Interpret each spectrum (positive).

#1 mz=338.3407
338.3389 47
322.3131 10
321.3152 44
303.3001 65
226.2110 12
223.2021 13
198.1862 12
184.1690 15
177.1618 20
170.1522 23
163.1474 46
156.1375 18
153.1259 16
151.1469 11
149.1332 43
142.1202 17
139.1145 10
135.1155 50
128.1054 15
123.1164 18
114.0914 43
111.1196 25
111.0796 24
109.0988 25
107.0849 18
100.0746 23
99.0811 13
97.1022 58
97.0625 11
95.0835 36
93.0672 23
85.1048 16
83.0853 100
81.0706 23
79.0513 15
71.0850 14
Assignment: Ion formula C22H44NO+; adduct and structure open. This scan alone may not settle the call. Retention 14.3 min.

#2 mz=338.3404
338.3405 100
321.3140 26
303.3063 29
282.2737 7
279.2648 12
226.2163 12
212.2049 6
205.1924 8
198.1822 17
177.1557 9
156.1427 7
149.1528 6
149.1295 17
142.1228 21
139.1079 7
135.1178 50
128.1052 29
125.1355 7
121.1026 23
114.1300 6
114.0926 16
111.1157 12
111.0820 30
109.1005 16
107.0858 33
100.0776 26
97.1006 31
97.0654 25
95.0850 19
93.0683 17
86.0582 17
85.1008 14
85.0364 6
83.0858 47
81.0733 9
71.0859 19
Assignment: Ion formula C22H44NO+; adduct and structure open. This scan alone may not settle the call. Retention 14.2 min.

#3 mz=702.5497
702.5402 11 C39H76NO9+ precursor
618.5161 17
617.5110 77
615.4809 8 C35H67O8+ (C4H9NO lost)
599.5011 9
553.4047 9
547.4304 9
533.4162 22
520.4079 16
519.4027 77
439.3042 21
353.2647 26 C21H37O4+
339.2896 7
338.2743 14
337.2721 100 C21H37O3+
335.2490 6
279.2293 10 C18H31O2+
271.1875 12 C15H27O4+
263.2356 20 C18H31O+
261.2205 7 C18H29O+
257.1724 58 C14H25O4+
227.1637 12 C13H23O3+
183.1363 11 C11H19O2+
165.1260 11 C11H17O+
161.1319 8 C12H17+
149.1305 9
147.1162 13 C11H15+
137.1310 9 C10H17+
135.1164 10 C10H15+
123.1175 10
121.0992 7
109.1004 16 C8H13+
95.0841 24 C7H11+
93.0696 8 C7H9+
83.0852 7 C6H11+
81.0700 22 C6H9+
Assignment: Best ion formula, uncertain: C39H76NO9+. This spectrum alone may not be enough to confirm it. Retention 14.2 min.

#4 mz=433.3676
433.3654 100 C28H49O3+ precursor
417.3662 5
416.3619 4
415.3573 8
414.3509 1
397.3197 2
364.3200 2
363.3216 7
355.2724 2
233.2244 2
219.2147 1
206.2018 1
205.1939 4 C15H25+
192.1842 1
191.1765 1
179.1518 1
177.1606 1
168.0706 1
167.1042 1
167.0687 45 C9H11O3+
159.0646 2
155.0676 1
151.1458 1
151.1106 1
149.1316 2
142.0908 1
141.0931 3
125.0964 1
125.0580 4 C7H9O2+
123.1160 1
119.0856 1
111.1125 2
109.1015 2
97.0293 4
95.0842 3 C7H11+
83.0867 1
Assignment: Best ion formula, uncertain: C28H49O3+. Another ion of the same compound would help confirm this. Retention 14.0 min.

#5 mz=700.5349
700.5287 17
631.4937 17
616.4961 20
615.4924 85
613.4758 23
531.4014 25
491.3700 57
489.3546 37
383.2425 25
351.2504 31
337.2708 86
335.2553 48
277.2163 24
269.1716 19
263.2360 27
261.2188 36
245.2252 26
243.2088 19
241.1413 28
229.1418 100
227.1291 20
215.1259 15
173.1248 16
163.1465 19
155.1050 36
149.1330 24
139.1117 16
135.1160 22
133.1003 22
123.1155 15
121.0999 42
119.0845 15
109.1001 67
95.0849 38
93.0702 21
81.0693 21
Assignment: Fragments with one fitting formula: 163.1465 C12H19+, 135.1160 C10H15+, 133.1003 C10H13+, 123.1155 C9H15+, 119.0845 C9H11+, 109.1001 C8H13+, 95.0849 C7H11+, 81.0693 C6H9+. Retention 14.1 min.

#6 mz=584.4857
567.4756 11
566.4734 64 C34H64NO5+ (H2O lost)
550.4742 6
533.4730 19
532.4688 100
515.4607 14
514.4595 52
502.4563 12
352.2827 13 C21H38NO3+
336.2866 9 C21H38NO2+
314.2673 10 C18H36NO3+
312.2511 6 C18H34NO3+
294.2410 24 C18H32NO2+
278.2453 39 C18H32NO+
277.2139 6 C18H29O2+
276.2328 18
272.2572 30 C16H34NO2+
261.2210 51
260.2359 92 C18H30N+
248.2360 14 C17H30N+
243.2093 34 C18H27+
231.2088 34 C17H27+
150.0914 23
145.1009 7 C11H13+
138.0925 8
133.1008 6 C10H13+
131.0857 15
121.0999 7
119.0849 9 C9H11+
117.0679 9
109.0998 8 C8H13+
105.0705 9
98.0599 22 C5H8NO+
95.0839 11
91.0542 8 C7H7+
81.0702 6 C6H9+
Assignment: Likely formula C34H65NO6 ([M+H]+, ion C34H66NO6+). Retention 14.2 min.

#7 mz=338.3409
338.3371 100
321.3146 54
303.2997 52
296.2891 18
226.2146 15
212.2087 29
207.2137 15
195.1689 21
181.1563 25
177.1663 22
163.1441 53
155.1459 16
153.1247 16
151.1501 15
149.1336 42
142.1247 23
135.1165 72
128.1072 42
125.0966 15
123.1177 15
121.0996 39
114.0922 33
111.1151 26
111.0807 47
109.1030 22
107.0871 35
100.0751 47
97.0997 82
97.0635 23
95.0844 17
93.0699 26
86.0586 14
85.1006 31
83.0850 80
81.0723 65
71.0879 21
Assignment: Mass differences fit NH3 to 321.3146. Fragments with one fitting formula: 135.1165 C10H15+, 100.0751 C5H10NO+, 95.0844 C7H11+, 93.0699 C7H9+, 85.1006 C6H13+, 83.0850 C6H11+. Retention 14.2 min.

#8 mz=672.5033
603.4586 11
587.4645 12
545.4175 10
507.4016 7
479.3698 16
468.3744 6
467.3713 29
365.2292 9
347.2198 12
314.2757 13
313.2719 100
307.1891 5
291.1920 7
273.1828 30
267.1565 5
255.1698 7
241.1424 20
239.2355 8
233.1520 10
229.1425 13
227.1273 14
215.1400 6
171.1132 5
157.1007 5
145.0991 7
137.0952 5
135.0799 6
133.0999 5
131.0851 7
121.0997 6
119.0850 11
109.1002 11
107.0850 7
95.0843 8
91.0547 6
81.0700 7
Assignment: Fragments with one fitting formula: 157.1007 C12H13+, 137.0952 C9H13O+, 135.0799 C9H11O+, 133.0999 C10H13+, 131.0851 C10H11+, 119.0850 C9H11+, 109.1002 C8H13+, 107.0850 C8H11+, 95.0843 C7H11+, 81.0700 C6H9+. Candidate ion formulas, none certain: C37H70NO9+ (88% of fragment height). Retention 14.1 min.

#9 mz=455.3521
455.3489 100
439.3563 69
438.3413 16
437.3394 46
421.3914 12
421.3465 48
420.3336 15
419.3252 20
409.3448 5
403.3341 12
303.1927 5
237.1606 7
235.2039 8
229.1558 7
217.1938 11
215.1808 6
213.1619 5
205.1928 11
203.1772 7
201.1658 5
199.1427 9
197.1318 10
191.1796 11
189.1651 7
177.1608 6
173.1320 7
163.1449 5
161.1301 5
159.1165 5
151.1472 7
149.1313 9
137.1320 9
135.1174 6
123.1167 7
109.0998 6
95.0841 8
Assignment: Ion formula C30H47O3+; adduct and structure open. Retention 14.2 min.

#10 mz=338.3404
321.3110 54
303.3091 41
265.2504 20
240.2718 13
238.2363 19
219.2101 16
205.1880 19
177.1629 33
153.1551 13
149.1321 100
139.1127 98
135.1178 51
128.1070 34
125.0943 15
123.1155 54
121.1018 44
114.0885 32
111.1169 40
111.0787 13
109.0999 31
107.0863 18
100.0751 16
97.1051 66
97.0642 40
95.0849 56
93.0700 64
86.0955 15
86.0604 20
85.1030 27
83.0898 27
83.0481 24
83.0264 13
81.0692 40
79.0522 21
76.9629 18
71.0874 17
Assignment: Fragments with one fitting formula: 123.1155 C9H15+, 109.0999 C8H13+, 100.0751 C5H10NO+, 97.0642 C6H9O+, 95.0849 C7H11+, 93.0700 C7H9+, 86.0955 C5H12N+, 81.0692 C6H9+. Possible markers: 86.0955 (leucine or isoleucine immonium). Retention 14.2 min.

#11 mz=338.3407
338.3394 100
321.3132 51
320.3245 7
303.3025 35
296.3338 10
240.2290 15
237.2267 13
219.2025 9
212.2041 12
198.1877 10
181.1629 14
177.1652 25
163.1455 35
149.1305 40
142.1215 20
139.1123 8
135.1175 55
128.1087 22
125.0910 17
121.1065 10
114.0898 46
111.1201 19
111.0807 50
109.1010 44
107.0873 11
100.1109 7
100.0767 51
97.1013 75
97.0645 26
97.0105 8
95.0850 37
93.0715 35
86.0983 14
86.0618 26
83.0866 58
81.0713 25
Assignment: Ion formula C22H44NO+; adduct and structure open. This scan alone may not settle the call. Retention 14.3 min.

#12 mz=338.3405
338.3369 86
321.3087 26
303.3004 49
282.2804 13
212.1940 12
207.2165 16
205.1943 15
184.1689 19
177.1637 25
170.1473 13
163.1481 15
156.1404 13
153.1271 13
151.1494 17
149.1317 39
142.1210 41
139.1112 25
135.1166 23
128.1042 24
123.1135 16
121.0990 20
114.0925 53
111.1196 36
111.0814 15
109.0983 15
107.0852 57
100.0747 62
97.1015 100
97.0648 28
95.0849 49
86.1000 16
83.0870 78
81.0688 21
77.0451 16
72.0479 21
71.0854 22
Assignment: Fragments with one fitting formula: 153.1271 C10H17O+, 139.1112 C9H15O+, 135.1166 C10H15+, 107.0852 C8H11+, 97.0648 C6H9O+, 95.0849 C7H11+, 81.0688 C6H9+, 71.0854 C5H11+. Retention 14.2 min.

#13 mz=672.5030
672.5059 6 C37H70NO9+ precursor
603.4582 7
587.4596 17
545.4123 7
507.3991 14 C31H55O5+
479.3681 8 C29H51O5+
467.3717 20 C28H51O5+
365.2281 5 C21H33O5+
347.2185 8 C21H31O4+
331.2242 6 C21H31O3+
314.2737 11
313.2722 100 C19H37O3+
273.1826 16 C18H25O2+
267.1576 7 C15H23O4+
257.1898 7
255.1655 7
241.1420 22 C13H21O4+
239.2352 9 C16H31O+
233.1515 5 C15H21O2+
229.1417 13 C12H21O4+
227.1264 6 C12H19O4+
215.1394 6
159.1152 6 C12H15+
147.1149 5 C11H15+
145.0999 8 C11H13+
137.0944 5 C9H13O+
131.0845 7 C10H11+
121.1001 5
119.0845 12 C9H11+
117.0681 5
109.1005 9 C8H13+
107.0848 7 C8H11+
95.0851 10 C7H11+
93.0686 7 C7H9+
91.0531 5 C7H7+
81.0698 6 C6H9+
Assignment: Best ion formula, uncertain: C37H70NO9+. This scan alone may not settle the call. Retention 14.0 min.

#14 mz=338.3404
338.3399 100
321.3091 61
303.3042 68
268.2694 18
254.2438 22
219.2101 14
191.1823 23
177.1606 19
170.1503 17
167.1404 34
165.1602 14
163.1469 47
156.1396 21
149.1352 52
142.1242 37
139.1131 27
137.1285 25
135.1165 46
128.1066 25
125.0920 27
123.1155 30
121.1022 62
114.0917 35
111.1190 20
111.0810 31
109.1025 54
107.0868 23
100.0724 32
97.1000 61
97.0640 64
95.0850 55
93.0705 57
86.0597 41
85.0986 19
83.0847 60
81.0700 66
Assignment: Ion formula C22H44NO+; adduct and structure open. Retention 14.2 min.

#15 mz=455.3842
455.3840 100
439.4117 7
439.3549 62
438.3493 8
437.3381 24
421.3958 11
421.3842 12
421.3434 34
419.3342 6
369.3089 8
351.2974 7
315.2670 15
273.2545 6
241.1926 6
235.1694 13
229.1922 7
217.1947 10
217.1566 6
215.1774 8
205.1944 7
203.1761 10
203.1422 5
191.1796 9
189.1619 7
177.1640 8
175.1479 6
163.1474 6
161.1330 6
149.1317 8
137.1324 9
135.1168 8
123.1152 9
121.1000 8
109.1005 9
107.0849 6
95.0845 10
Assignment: Mass differences fit H2S to 421.3958. Fragments with one fitting formula: 163.1474 C12H19+, 109.1005 C8H13+, 107.0849 C8H11+, 95.0845 C7H11+. Retention 13.9 min.

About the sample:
Organism: Euphorbia abdelkuri
Mass spectrometer: maXis
Study design: Pooled ethyl acetate extracts of 43 Euphorbia species from a botanical garden greenhouse were profiled by LC-MS/MS to compare specialized metabolite diversity across species and subgeneric clades. The design is a species survey with one pooled extract per species.
Method: LC-MS/MS reverse phase C18, ESI positive, qTOF maXis II
Material: whole plant, pooled specimens
Extract: ethyl acetate then acetonitrile
Setting: botanical garden greenhouse
Project: Metabolomic profiles of 43 Euphorbia species
